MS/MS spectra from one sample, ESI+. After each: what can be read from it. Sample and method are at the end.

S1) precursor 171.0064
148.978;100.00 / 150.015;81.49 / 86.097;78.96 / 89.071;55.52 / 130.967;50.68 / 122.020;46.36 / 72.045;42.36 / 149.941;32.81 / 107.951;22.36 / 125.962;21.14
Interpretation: Reads as inorganic or metal-containing ion. This scan alone may not settle the call. Retention 1.2 min.

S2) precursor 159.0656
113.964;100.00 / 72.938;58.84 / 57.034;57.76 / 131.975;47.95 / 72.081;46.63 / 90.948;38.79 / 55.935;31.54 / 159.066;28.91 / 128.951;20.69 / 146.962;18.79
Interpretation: Fragments with one fitting formula: 57.034 C3H5O+. Formula: undetermined. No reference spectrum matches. Retention 1.2 min.

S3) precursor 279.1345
86.097;100.00 [C5H12N+] / 136.077;89.50 [C8H10NO+] / 116.071;71.14 [C5H10NO2+] / 128.108;43.77 [C7H14NO+] / 70.066;42.14 [C4H8N+] / 160.079;41.11 / 120.081;35.16 [C8H10N+] / 72.081;33.98 [C4H10N+] / 177.103;22.12 [C10H13N2O+] / 84.081;17.68 [C5H10N+]
Interpretation: [M+H]+ of C14H18N2O4; probably tyrosyl-proline, NC(Cc1ccc(O)cc1)C(=O)N1CCCC1C(=O)O or a near isomer. Likely class: Carboxylic acids and derivatives. Retention 1.1 min.
Candidates for C14H18N2O4 [M+H]+, with the chance of each: 89% tyrosyl-proline, NC(Cc1ccc(O)cc1)C(=O)N1CCCC1C(=O)O; 11% something else

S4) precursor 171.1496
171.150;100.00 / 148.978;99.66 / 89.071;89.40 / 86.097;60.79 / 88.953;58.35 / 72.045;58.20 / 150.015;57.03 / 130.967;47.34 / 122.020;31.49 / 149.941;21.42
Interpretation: Ion formula probably C9H19N2O+. This scan alone may not settle the call. Much of the strong signal is not assigned to this ion. Retention 1.1 min.

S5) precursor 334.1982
130.087;100.00 [C6H12NO2+] / 175.108;72.80 [C7H15N2O3+] / 86.097;67.97 [C5H12N+] / 203.104;63.53 [C8H15N2O4+] / 74.060;50.63 [C3H8NO+] / 221.093;39.18 [C11H13N2O3+] / 157.098;35.57 [C7H13N2O2+] / 175.087;31.20 [C10H11N2O+] / 272.161;27.61 [C12H22N3O4+ (C2H6O2 lost)] / 159.092;25.12 [C10H11N2+]
Interpretation: [M+H]+ of C14H27N3O6; a weak lead is Thr-Thr-Leu, CC(C)CC(NC(=O)C(NC(=O)C(N)C(C)O)C(C)O)C(=O)O or something close to it. Retention 1.1 min.
Candidates for C14H27N3O6 [M+H]+, with the chance of each: 19% Thr-Thr-Leu, CC(C)CC(NC(=O)C(NC(=O)C(N)C(C)O)C(C)O)C(=O)O; 7% Thr-Thr-Ile, CCC(C)C(NC(=O)C(NC(=O)C(N)C(C)O)C(C)O)C(=O)O; 74% something else

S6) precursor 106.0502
60.045;100.00 [C2H6NO+ (CH2O2 lost)] / 88.040;21.07 [C3H6NO2+ (H2O lost)] / 79.055;16.39 / 87.004;9.79 / 59.069;7.17 / 64.955;6.24 / 56.965;5.94 / 88.076;5.67 / 89.042;4.46
Interpretation: Likely SERINE, NC(CO)C(=O)O (C3H7NO3, [M+H]+). Likely class: Carboxylic acids and derivatives. Retention 1.3 min.
Candidates for C3H7NO3 [M+H]+, with the chance of each: 85% SERINE, NC(CO)C(=O)O; 15% something else

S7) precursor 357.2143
86.097;100.00 [C5H12N+] / 116.071;45.02 [C5H10NO2+] / 70.066;40.53 [C4H8N+] / 129.103;21.09 [C6H13N2O+] / 215.140;19.38 [C10H19N2O3+] / 243.135;15.41 [C11H19N2O4+] / 245.114;14.16 [C10H17N2O5+] / 84.081;11.29 [C5H10N+] / 72.081;10.85 [C4H10N+] / 199.182;10.43 [C11H23N2O+]
Interpretation: [M+H]+ of C16H28N4O5; a weak lead is Gln-Leu-Pro, CC(C)CC(NC(=O)C(N)CCC(N)=O)C(=O)N1CCCC1C(=O)O or something close to it. Retention 1.1 min.

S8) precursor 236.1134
166.087;100.00 / 120.081;80.81 / 159.066;54.20 [C7H11O4+ (C2H7NO2 lost)] / 86.097;9.72 / 72.081;7.12 / 172.953;7.10 / 70.066;6.16 / 191.119;5.70 / 84.081;5.11 / 57.034;5.05 [C3H5O+]
Interpretation: Ion formula C9H18NO6+; adduct and structure open. Retention 1.1 min.

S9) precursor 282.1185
229.071;100.00 [C10H13O6+ (2 H2O + NH3 lost)] / 157.050;30.83 [C7H9O4+] / 185.045;30.79 [C8H9O5+ (C2H11NO3 lost)] / 183.030;29.74 [C8H7O5+ (C2H13NO3 lost)] / 155.034;27.12 [C7H7O4+] / 139.003;25.88 / 157.014;25.68 / 120.081;22.84 / 72.081;22.60 / 86.097;19.80
Interpretation: Ion formula probably C10H20NO8+. This scan alone may not settle the call. Retention 1.2 min.

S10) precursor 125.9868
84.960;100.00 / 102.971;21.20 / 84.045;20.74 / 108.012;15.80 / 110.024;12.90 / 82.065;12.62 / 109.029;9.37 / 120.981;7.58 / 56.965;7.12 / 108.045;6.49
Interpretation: Probably not a sample metabolite as such: calcium adduct ion, CaC3H4NO2+. Retention 1.0 min.

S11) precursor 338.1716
72.081;100.00 [C4H10N+] / 120.081;68.31 [C8H10N+] / 129.103;66.46 [C6H13N2O+] / 182.082;54.74 [C9H12NO3+] / 166.087;43.55 [C9H12NO2+] / 136.076;39.67 [C8H10NO+] / 127.051;34.47 [C5H7N2O2+] / 157.098;23.22 [C7H13N2O2+] / 165.055;22.62 [C9H9O3+] / 239.103;19.62 [C11H15N2O4+ (C5H9NO lost)]
Interpretation: [M+H]+ of C16H23N3O5; a weak lead is Val-Gly-Tyr, CC(C)C(N)C(=O)NCC(=O)NC(Cc1ccc(O)cc1)C(=O)O or something close to it. Retention 1.2 min.
Candidates for C16H23N3O5 [M+H]+, with the chance of each: 34% Val-Gly-Tyr, CC(C)C(N)C(=O)NCC(=O)NC(Cc1ccc(O)cc1)C(=O)O; 8% Gly-Val-Tyr, CC(C)C(NC(=O)CN)C(=O)NC(Cc1ccc(O)cc1)C(=O)O; 58% something else

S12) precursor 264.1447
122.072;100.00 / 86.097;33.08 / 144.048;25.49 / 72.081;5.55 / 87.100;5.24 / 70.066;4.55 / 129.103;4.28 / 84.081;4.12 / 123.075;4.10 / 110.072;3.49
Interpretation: Ion formula probably C11H22NO6+. The call may need more than this one scan. Retention 1.1 min.

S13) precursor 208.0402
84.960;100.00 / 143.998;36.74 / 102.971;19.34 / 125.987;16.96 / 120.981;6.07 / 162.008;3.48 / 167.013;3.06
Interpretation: Probably not a sample metabolite as such: calcium adduct ion, CaC7H10N3O2+. Retention 1.2 min.

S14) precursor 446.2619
86.097;100.00 [C5H12N+] / 72.081;79.64 [C4H10N+] / 215.139;27.59 [C10H19N2O3+] / 70.066;26.05 [C4H8N+] / 243.134;24.50 [C11H19N2O4+] / 102.055;17.09 [C4H8NO2+] / 173.129;16.36 [C8H17N2O2+] / 201.124;16.20 [C9H17N2O3+] / 133.061;16.03 [C4H9N2O3+] / 203.103;13.68 [C8H15N2O4+]
Interpretation: Ion formula probably C19H36N5O7+. Retention 1.2 min.

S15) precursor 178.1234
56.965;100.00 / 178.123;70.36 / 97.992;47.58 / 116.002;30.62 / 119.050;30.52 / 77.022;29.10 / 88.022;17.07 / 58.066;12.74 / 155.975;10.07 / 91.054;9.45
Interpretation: Ion formula probably C11H16NO+. The call may need more than this one scan. Much of the strong signal is not assigned to this ion. Retention 1.2 min.

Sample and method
Organism or sample type: Mus musculus
MS platform: Q-Exactive
Study design: Fecal metabolomes of atherosclerosis-prone knockout mice on a high-fat diet were followed over time. Mice were exposed to intermittent hypoxia and hypercapnia (a model of sleep apnea) or room air to find gut metabolites predicting exposure.
Sample metadata: material: feces
Title: assorted dataset
